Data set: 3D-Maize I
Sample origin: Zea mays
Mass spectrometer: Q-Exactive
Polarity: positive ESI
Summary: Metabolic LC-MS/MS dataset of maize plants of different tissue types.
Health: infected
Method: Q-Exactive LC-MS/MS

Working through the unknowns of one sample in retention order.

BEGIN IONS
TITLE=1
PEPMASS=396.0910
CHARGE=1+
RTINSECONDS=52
396.0893 999 C15H19NNaO10+ precursor
185.0452 266 C8H9O5+
231.0512 215 C9H11O7+ (loss of C6H8NNaO3)
275.9967 89 C6H7NNaO10+ (loss of C9H12)
234.0392 82 C9H9NNaO5+ (loss of C6H10O5)
383.0908 56
385.8561 49
END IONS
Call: Likely formula C15H19NO10 ([M+Na]+, ion C15H19NNaO10+). A better scan would help confirm this. Confidence 0.78.
Possible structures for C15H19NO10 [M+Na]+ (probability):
DIMBOA + O-Hex, COc1ccc2c(c1)OC(OC1OC(CO)C(O)C(O)C1O)C(=O)N2O (13%)
COc1ccc2c(c1)ON(O)C(=O)C2OC1OC(CO)C(O)C(O)C1O (3%)
other (84%)

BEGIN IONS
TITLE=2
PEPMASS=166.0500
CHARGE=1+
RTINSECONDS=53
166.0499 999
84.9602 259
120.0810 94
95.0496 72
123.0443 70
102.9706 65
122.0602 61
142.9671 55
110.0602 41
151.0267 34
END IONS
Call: Composition C8H8NO3+; not identified further. A better scan would help confirm this.

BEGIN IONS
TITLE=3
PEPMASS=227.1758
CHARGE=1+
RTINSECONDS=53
227.1752 999 C12H23N2O2+ precursor
116.0709 262 C5H10NO2+ (loss of C7H13N)
209.1647 250 C12H21N2O+ (loss of H2O)
114.0916 200 C6H12NO+ (loss of C6H11NO)
96.0814 185 C6H10N+ (loss of C6H13NO2)
86.0970 130 C5H12N+ (loss of C7H11NO2)
182.0818 127
170.0810 117
208.0604 106
209.0667 93
END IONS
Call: Best ion formula, uncertain: C12H23N2O2+. Confidence 0.81.

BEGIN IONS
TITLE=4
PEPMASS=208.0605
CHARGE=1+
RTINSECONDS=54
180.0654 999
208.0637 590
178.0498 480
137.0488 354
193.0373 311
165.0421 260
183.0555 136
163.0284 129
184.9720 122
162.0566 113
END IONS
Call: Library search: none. Formula: undetermined. Neutral losses: CO to 180.0654, CH2O to 178.0498, CH2O2 to 162.0566.

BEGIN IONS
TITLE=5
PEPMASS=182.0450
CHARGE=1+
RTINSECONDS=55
164.0341 999 C8H6NO3+ (loss of H2O)
136.0393 782 C7H6NO2+ (loss of CH2O2)
113.9639 528
131.9743 279
159.9691 140
165.0377 119
141.9586 88
137.0426 61
182.0444 45 C8H8NO4+ precursor
90.9482 38
END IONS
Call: [M+H]+ of C8H7NO4, probably DIBOA, O=C1C(O)Oc2ccccc2N1O. Confidence 0.76.
Possible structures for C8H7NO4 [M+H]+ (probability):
DIBOA, O=C1C(O)Oc2ccccc2N1O (76%)
O=C1Nc2ccc(O)cc2OC1O (4%)
other (20%)

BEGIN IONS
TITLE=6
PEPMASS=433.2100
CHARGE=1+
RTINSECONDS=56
155.0702 999 C8H11O3+
433.2076 361 C20H33O10+ precursor
173.0809 226 C8H13O4+
217.1073 136 C10H17O5+
111.0443 119 C6H7O2+
156.0741 115
389.1881 79
127.0766 35
83.0502 34
178.0519 27
END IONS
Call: [M+H]+ of C20H32O10; best candidate, uncertain: 1,4,7,14,17,20-hexaoxacyclohexacosane-8,13,21,26-tetrone, O=C1CCCCC(=O)OCCOCCOC(=O)CCCCC(=O)OCCOCCO1. Likely class: Carboxylic acids and derivatives. Confidence 0.64.
Possible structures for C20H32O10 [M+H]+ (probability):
1,4,7,14,17,20-hexaoxacyclohexacosane-8,13,21,26-tetrone, O=C1CCCCC(=O)OCCOCCOC(=O)CCCCC(=O)OCCOCCO1 (64%)
other (36%)

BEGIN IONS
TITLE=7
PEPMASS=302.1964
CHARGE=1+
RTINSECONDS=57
102.0918 999 C5H12NO+
302.1961 777 C15H28NO5+ precursor
166.0498 365 C8H8NO3+ (loss of C7H20O2)
123.1171 283 C9H15+ (loss of C6H13NO5)
298.0230 211
255.0096 190
273.0160 188
81.0708 60 C6H9+
103.0960 46
86.0976 34
END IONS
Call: Best ion formula, uncertain: C15H28NO5+. A better scan would help confirm this. Confidence 0.83.
Possible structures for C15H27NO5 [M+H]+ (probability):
CC1(C)CC(OC(=O)CCC(=O)O)CC(C)(C)N1CCO (14%)
CCON1C(C)(C)CC(OC(=O)CCC(=O)O)CC1(C)C (7%)
other (79%)

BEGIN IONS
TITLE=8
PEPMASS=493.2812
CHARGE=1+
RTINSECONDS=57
493.2806 999 C28H37N4O4+ precursor
265.0858 364 C17H13O3+
155.1178 239 C8H15N2O+
251.0699 161
229.2021 128 C11H25N4O+
119.0493 114 C8H7O+
98.0969 92 C6H12N+
464.2541 85 C27H34N3O4+ (loss of CH3N)
266.0892 75
100.0772 72
END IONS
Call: [M+H]+ of C28H36N4O4; a weak lead is O=C1C2c3cc(ccc3OC2c2ccc(O)cc2)C2CC(O)=NCCCN1CCCCNCCCN2 or something close to it. Likely class: 2-arylbenzofuran flavonoids. Confidence 0.52.
Possible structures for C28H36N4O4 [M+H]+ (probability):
O=C1C2c3cc(ccc3OC2c2ccc(O)cc2)C2CC(O)=NCCCN1CCCCNCCCN2 (35%)
O=C1CC2NCCCNCCCCN(CCCN1)C(=O)C=Cc1ccc(O)c(c1)Oc1ccc2cc1 (12%)
O=C1CC2NCCCNCCCCN(CCCN1)C(=O)C1c3c(cccc32)OC1c1ccc(O)cc1 (11%)
O=C1CC2NCCCCNCCCN(CCCN1)C(=O)C1c3cc2ccc3OC1c1ccc(O)cc1 (6%)
other (36%)

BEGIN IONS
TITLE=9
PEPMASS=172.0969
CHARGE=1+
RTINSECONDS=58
87.0446 999 C4H7O2+ (loss of C4H7NO)
172.0968 322 C8H14NO3+ precursor
155.0702 267 C8H11O3+ (loss of NH3)
111.0444 224 C6H7O2+ (loss of C2H7NO)
149.9403 214
148.9769 197
89.0715 162
129.0548 160 C6H9O3+ (loss of C2H5N)
101.0612 128
100.1125 125 C6H14N+ (loss of C2O3)
END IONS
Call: Best ion formula, uncertain: C8H14NO3+. Confidence 0.80.

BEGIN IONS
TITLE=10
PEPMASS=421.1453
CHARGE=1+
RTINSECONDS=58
224.0552 999 C10H10NO5+ (loss of C6H15NO6)
196.0603 658 C9H10NO4+
242.0656 151 C10H12NO6+ (loss of C6H13NO5)
225.0589 150
181.0369 145 C8H7NO4+•
197.0638 78
153.0543 66 C8H9O3+
137.0471 62
168.0656 27
85.0289 25
END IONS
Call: Likely COc1ccc2c(c1OC)OC(OC1OC(CO)C(O)C(O)C1O)C(=O)N2O or a close isomer (C16H21NO11, [M+NH4]+). Likely class: Organooxygen compounds. Confidence 0.72.
Possible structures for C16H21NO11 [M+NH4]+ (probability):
COc1ccc2c(c1OC)OC(OC1OC(CO)C(O)C(O)C1O)C(=O)N2O (72%)
other (28%)

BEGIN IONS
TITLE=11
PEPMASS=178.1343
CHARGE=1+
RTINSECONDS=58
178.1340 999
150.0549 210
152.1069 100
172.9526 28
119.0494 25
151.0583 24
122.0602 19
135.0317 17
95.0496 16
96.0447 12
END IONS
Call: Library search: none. Formula: undetermined.

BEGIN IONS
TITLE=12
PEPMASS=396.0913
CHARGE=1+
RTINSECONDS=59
396.0898 999 C15H19NNaO10+ precursor
185.0419 251 C6H10NaO5+
231.0511 200 C9H11O7+ (loss of C6H8NNaO3)
234.1518 146
203.0551 80 C8H11O6+ (loss of C7H8NNaO4)
234.0396 76 C11H8NO5+ (loss of C4H11NaO5)
129.1567 48
298.0271 40
200.0926 40 C9H14NO4+ (loss of C6H5NaO6)
232.0529 37
END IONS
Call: Likely formula C15H19NO10 ([M+Na]+, ion C15H19NNaO10+). A better scan would help confirm this. Confidence 0.71.
Possible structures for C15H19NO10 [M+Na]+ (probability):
DIMBOA + O-Hex, COc1ccc2c(c1)OC(OC1OC(CO)C(O)C(O)C1O)C(=O)N2O (12%)
COc1ccc2c(c1)ON(O)C(=O)C2OC1OC(CO)C(O)C(O)C1O (3%)
other (85%)

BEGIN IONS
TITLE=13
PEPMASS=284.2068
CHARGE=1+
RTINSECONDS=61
239.1487 999 C10H23O6+ (loss of C2H7N)
89.0602 591 C4H9O2+ (loss of C8H21NO4)
133.0877 493
240.1564 141
177.1156 91
135.1184 36
83.0867 34
81.0710 32
85.1024 32
163.1501 31
END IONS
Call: [M+NH4]+ of C12H26O6; best candidate, uncertain: 3,6,9,12,15-Pentaoxaheptadecan-1-ol, CCOCCOCCOCCOCCOCCO. Likely class: Organooxygen compounds. A better scan would help confirm this. Confidence 0.50.
Possible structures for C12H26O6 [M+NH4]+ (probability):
3,6,9,12,15-Pentaoxaheptadecan-1-ol, CCOCCOCCOCCOCCOCCO (50%)
other (50%)

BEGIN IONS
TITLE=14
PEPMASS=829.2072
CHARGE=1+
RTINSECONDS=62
426.1004 999
185.0421 642 C6H10NaO5+
231.0512 237 C9H11O7+
427.1116 233
389.4091 54
588.2849 53
385.9042 53
191.0576 52 C11H8N2Na+
665.0975 49
231.0296 48 C12H7O5+
END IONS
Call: Best ion formula, uncertain: C32H42N2NaO22+. Confidence 0.54.

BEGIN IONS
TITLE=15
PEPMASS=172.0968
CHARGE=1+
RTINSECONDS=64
87.0446 999 C4H7O2+ (loss of C4H7NO)
172.0966 281 C8H14NO3+ precursor
111.0444 200 C6H7O2+ (loss of C2H7NO)
155.0701 170 C8H11O3+ (loss of NH3)
148.9771 142
89.0715 116
149.9403 109
129.0548 108 C6H9O3+ (loss of C2H5N)
101.0603 94 C5H9O2+ (loss of C3H5NO)
100.1124 91 C6H14N+ (loss of C2O3)
END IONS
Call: Best ion formula, uncertain: C8H14NO3+. Confidence 0.80.

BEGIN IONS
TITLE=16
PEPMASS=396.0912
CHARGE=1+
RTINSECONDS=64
396.0900 999 C15H19NNaO10+ precursor
185.0423 307 C6H10NaO5+
231.0515 196 C9H11O7+ (loss of C6H8NNaO3)
234.0372 193 C9H9NNaO5+ (loss of C6H10O5)
234.1486 131
203.0547 62 C8H11O6+ (loss of C7H8NNaO4)
235.0434 29
275.9962 24 C6H7NNaO10+ (loss of C9H12)
232.0534 22
235.1555 22
END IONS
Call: Likely DIMBOA + O-Hex, COc1ccc2c(c1)OC(OC1OC(CO)C(O)C(O)C1O)C(=O)N2O or a close isomer (C15H19NO10, [M+Na]+). Confidence 0.84.
Possible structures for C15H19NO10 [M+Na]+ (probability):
DIMBOA + O-Hex, COc1ccc2c(c1)OC(OC1OC(CO)C(O)C(O)C1O)C(=O)N2O (84%)
other (16%)

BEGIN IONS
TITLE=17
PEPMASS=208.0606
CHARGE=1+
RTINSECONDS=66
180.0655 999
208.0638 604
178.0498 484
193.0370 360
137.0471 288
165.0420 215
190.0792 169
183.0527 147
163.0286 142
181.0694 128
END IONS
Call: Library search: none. Formula candidates: C10H10NO4+ 0.96. Top candidate: [M+H]+ of C10H9NO4. Assuming C10H10NO4+: peaks explained: 180.0655 C9H10NO3+, 178.0498 C9H8NO3+. Neutral losses: CO to 180.0655, CH2O to 178.0498.

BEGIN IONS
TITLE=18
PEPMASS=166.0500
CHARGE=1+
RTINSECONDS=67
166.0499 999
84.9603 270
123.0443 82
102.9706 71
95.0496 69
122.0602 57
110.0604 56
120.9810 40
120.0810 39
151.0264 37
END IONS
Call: Likely calcium adduct ion: CaC2H12N3O3+. Confidence 0.59.

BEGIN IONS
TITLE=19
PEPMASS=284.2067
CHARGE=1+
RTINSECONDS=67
239.1488 999 C10H23O6+ (loss of C2H7N)
89.0603 656 C4H9O2+ (loss of C8H21NO4)
133.0876 483
83.0867 74 C6H11+
95.0867 66 C7H11+ (loss of C5H19NO6)
85.1022 64 C6H13+ (loss of C6H17NO6)
81.0711 64 C6H9+
113.9649 60
149.1342 60
219.0219 58
END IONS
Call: [M+NH4]+ of C12H26O6; best candidate, uncertain: 3,6,9,12,15-Pentaoxaheptadecan-1-ol, CCOCCOCCOCCOCCOCCO. Likely class: Organooxygen compounds. A better scan would help confirm this. Confidence 0.50.
Possible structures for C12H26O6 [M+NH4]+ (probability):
3,6,9,12,15-Pentaoxaheptadecan-1-ol, CCOCCOCCOCCOCCOCCO (50%)
other (50%)

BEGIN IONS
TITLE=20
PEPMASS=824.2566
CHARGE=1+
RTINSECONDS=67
224.0552 999 C10H10NO5+
196.0603 619 C9H10NO4+
242.0656 559 C10H12NO6+
225.0593 134
181.0391 95
243.0727 69 C7H15O9+
224.0350 43
153.0566 36
197.0656 34
568.6241 20
END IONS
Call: Likely formula C16H21NO11 ([2M+NH4]+, ion C32H46N3O22+). This ion alone may not settle the call. Confidence 0.88.

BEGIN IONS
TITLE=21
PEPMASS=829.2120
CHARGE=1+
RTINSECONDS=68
426.1001 999
185.0418 513
231.0479 291 C7H12NaO7+
427.1017 199
203.0561 108 C8H11O6+
185.0271 64
191.0575 63 C11H8N2Na+
326.0777 38
451.9331 34
389.0280 33
END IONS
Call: Best ion formula, uncertain: C32H42N2NaO22+. Likely class: Organooxygen compounds. Confidence 0.54.

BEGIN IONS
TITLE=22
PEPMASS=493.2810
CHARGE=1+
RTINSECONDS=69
493.2806 999 C28H37N4O4+ precursor
265.0856 351
155.1178 215 C8H15N2O+
251.0700 156
229.2023 111 C11H25N4O+
98.0968 96 C6H12N+
119.0493 95 C8H7O+
464.2542 87 C27H34N3O4+ (loss of CH3N)
120.0575 70 C8H8O+•
100.0772 69
END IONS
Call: [M+H]+ of C28H36N4O4; a weak lead is O=C1C2c3cc(ccc3OC2c2ccc(O)cc2)C2CC(O)=NCCCN1CCCCNCCCN2 or something close to it. Likely class: 2-arylbenzofuran flavonoids. Confidence 0.52.
Possible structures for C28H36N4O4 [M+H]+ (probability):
O=C1C2c3cc(ccc3OC2c2ccc(O)cc2)C2CC(O)=NCCCN1CCCCNCCCN2 (35%)
O=C1CC2NCCCNCCCCN(CCCN1)C(=O)C=Cc1ccc(O)c(c1)Oc1ccc2cc1 (12%)
O=C1CC2NCCCNCCCCN(CCCN1)C(=O)C1c3c(cccc32)OC1c1ccc(O)cc1 (11%)
O=C1CC2NCCCCNCCCN(CCCN1)C(=O)C1c3cc2ccc3OC1c1ccc(O)cc1 (6%)
other (36%)

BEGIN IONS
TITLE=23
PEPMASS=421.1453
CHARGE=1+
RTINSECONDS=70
224.0552 999 C10H10NO5+ (loss of C6H15NO6)
196.0604 683 C9H10NO4+
242.0657 172 C10H12NO6+ (loss of C6H13NO5)
225.0590 153
181.0368 152 C8H7NO4+•
197.0638 77
137.0471 69
153.0543 62 C8H9O3+
85.0289 36
179.0576 26
END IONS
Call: Likely COc1ccc2c(c1OC)OC(OC1OC(CO)C(O)C(O)C1O)C(=O)N2O or a close isomer (C16H21NO11, [M+NH4]+). Likely class: Organooxygen compounds. Confidence 0.72.
Possible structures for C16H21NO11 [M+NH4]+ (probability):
COc1ccc2c(c1OC)OC(OC1OC(CO)C(O)C(O)C1O)C(=O)N2O (72%)
other (28%)

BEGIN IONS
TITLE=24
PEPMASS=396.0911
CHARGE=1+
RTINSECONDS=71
396.0899 999 C15H19NNaO10+ precursor
185.0420 399 C6H10NaO5+
234.0409 169 C11H8NO5+ (loss of C4H11NaO5)
231.0473 124 C7H12NaO7+ (loss of C8H7NO3)
203.0556 85 C8H11O6+ (loss of C7H8NNaO4)
234.1522 25
186.0485 20
147.0065 20 C6H4NaO3+
235.0432 18
216.0305 17 C11H6NO4+ (loss of C4H13NaO6)
END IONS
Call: Likely DIMBOA + O-Hex, COc1ccc2c(c1)OC(OC1OC(CO)C(O)C(O)C1O)C(=O)N2O or a close isomer (C15H19NO10, [M+Na]+). Confidence 0.86.
Possible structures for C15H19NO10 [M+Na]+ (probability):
DIMBOA + O-Hex, COc1ccc2c(c1)OC(OC1OC(CO)C(O)C(O)C1O)C(=O)N2O (86%)
other (14%)

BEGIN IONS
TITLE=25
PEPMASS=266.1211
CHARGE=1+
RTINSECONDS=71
204.1019 999 C12H14NO2+ (loss of C2H6S)
147.0440 464 C9H7O2+ (loss of C5H13NS)
205.1054 160
148.0476 48
219.0177 36
204.0755 35
201.0074 18
121.0665 12
84.9611 12
263.0113 11
END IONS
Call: Likely formula C14H20NO2S ([M]+, ion C14H20NO2S+). Confidence 0.87.
Possible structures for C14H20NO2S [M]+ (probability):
C[S+](C)CCCNC(=O)C=Cc1ccc(O)cc1 (in silico) (24%)
other (76%)

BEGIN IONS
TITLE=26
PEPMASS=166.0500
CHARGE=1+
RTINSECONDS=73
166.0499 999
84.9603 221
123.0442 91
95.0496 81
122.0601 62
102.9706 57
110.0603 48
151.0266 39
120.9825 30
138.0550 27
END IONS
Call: Likely formula C8H7NO3 ([M+H]+, ion C8H8NO3+).

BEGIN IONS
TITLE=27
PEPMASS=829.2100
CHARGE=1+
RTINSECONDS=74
426.1003 999
185.0419 606
231.0471 307
427.1038 180
191.0585 114 C11H8N2Na+
203.0554 102 C8H11O6+
186.0475 43
232.0533 42
326.0751 39
587.0424 29
END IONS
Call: Best ion formula, uncertain: C32H42N2NaO22+. Likely class: Organooxygen compounds. Confidence 0.54.

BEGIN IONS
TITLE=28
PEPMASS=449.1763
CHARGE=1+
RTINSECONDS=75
224.0552 999 C10H10NO5+
196.0605 551 C9H10NO4+
242.0656 299 C10H12NO6+
433.2156 298
214.0744 266 C12H10N2O2+•
155.0705 229 C8H11O3+
186.0793 159 C11H10N2O+•
225.0630 142 C10H11NO5+•
181.0391 118
169.0512 91
END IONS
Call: Likely formula C18H25NO11 ([M+NH4]+, ion C18H29N2O11+). Confidence 0.79.

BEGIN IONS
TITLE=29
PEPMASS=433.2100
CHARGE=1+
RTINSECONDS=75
155.0702 999 C8H11O3+
433.2070 349 C20H33O10+ precursor
173.0809 209 C8H13O4+
156.0739 150
217.1078 134 C10H17O5+
111.0444 134 C6H7O2+
208.0635 90
389.1882 80
127.0768 41
83.0501 39
END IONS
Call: [M+H]+ of C20H32O10; best candidate, uncertain: 1,4,7,14,17,20-hexaoxacyclohexacosane-8,13,21,26-tetrone, O=C1CCCCC(=O)OCCOCCOC(=O)CCCCC(=O)OCCOCCO1. Likely class: Carboxylic acids and derivatives. Confidence 0.65.
Possible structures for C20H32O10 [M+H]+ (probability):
1,4,7,14,17,20-hexaoxacyclohexacosane-8,13,21,26-tetrone, O=C1CCCCC(=O)OCCOCCOC(=O)CCCCC(=O)OCCOCCO1 (65%)
other (35%)

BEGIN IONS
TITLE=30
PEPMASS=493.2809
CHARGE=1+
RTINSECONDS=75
493.2806 999 C28H37N4O4+ precursor
265.0857 361
155.1178 212 C8H15N2O+
251.0699 144
229.2023 112 C11H25N4O+
98.0968 107 C6H12N+
119.0494 98 C8H7O+
266.0892 90
464.2543 83 C27H34N3O4+ (loss of CH3N)
120.0576 68 C8H8O+•
END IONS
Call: [M+H]+ of C28H36N4O4; a weak lead is O=C1C2c3cc(ccc3OC2c2ccc(O)cc2)C2CC(O)=NCCCN1CCCCNCCCN2 or something close to it. Likely class: 2-arylbenzofuran flavonoids. Confidence 0.52.
Possible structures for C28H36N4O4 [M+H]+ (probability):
O=C1C2c3cc(ccc3OC2c2ccc(O)cc2)C2CC(O)=NCCCN1CCCCNCCCN2 (35%)
O=C1CC2NCCCNCCCCN(CCCN1)C(=O)C=Cc1ccc(O)c(c1)Oc1ccc2cc1 (12%)
O=C1CC2NCCCNCCCCN(CCCN1)C(=O)C1c3c(cccc32)OC1c1ccc(O)cc1 (11%)
O=C1CC2NCCCCNCCCN(CCCN1)C(=O)C1c3cc2ccc3OC1c1ccc(O)cc1 (6%)
other (36%)

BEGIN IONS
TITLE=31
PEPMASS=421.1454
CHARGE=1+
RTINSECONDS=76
224.0552 999 C10H10NO5+ (loss of C6H15NO6)
196.0603 659 C9H10NO4+
242.0656 173 C10H12NO6+ (loss of C6H13NO5)
225.0589 148
181.0368 143 C8H7NO4+•
197.0638 88
153.0542 64 C8H9O3+
137.0471 63
85.0289 32
179.0575 24
END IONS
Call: Likely COc1ccc2c(c1OC)OC(OC1OC(CO)C(O)C(O)C1O)C(=O)N2O or a close isomer (C16H21NO11, [M+NH4]+). Likely class: Organooxygen compounds. Confidence 0.72.
Possible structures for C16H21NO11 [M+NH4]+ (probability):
COc1ccc2c(c1OC)OC(OC1OC(CO)C(O)C(O)C1O)C(=O)N2O (72%)
other (28%)

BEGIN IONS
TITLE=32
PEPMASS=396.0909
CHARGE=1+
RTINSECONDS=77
396.0899 999 C15H19NNaO10+ precursor
185.0419 557 C6H10NaO5+
231.0479 206 C7H12NaO7+ (loss of C8H7NO3)
234.0372 157 C9H9NNaO5+ (loss of C6H10O5)
203.0526 85 C6H12NaO6+ (loss of C9H7NO4)
234.1528 47
186.0471 23
147.0065 22
379.0924 21
184.1717 20
END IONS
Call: Likely DIMBOA + O-Hex, COc1ccc2c(c1)OC(OC1OC(CO)C(O)C(O)C1O)C(=O)N2O or a close isomer (C15H19NO10, [M+Na]+). Confidence 0.84.
Possible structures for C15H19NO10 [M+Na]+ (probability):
DIMBOA + O-Hex, COc1ccc2c(c1)OC(OC1OC(CO)C(O)C(O)C1O)C(=O)N2O (84%)
other (16%)

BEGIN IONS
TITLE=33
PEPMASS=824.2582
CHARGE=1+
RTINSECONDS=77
224.0553 999 C10H10NO5+
196.0603 596 C9H10NO4+
242.0658 479 C10H12NO6+
225.0596 128
181.0367 99
243.0724 64 C7H15O9+
224.0347 53
153.0565 52
197.0667 49 C6H13O7+
137.0486 20
END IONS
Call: Likely formula C16H21NO11 ([2M+NH4]+, ion C32H46N3O22+). This ion alone may not settle the call. Confidence 0.86.

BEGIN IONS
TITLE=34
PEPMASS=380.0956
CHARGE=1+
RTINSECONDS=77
380.0952 999 C15H19NNaO9+ precursor
218.0425 194 C9H9NNaO4+ (loss of C6H10O5)
185.0425 103 C6H10NaO5+ (loss of C9H9NO4)
217.0494 16 C12H9O4+ (loss of C3H10NNaO5)
220.1345 15
END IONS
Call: Likely formula C15H19NO9 ([M+Na]+, ion C15H19NNaO9+). Confidence 0.73.
Possible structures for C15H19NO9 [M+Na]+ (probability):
cyclo-dopa 5-O-glucoside, O=C(O)C1Cc2cc(OC3OC(CO)C(O)C(O)C3O)c(O)cc2N1 (26%)
COc1ccc(C=C[N+](=O)[O-])cc1OC1OC(CO)C(O)C(O)C1O (5%)
other (69%)
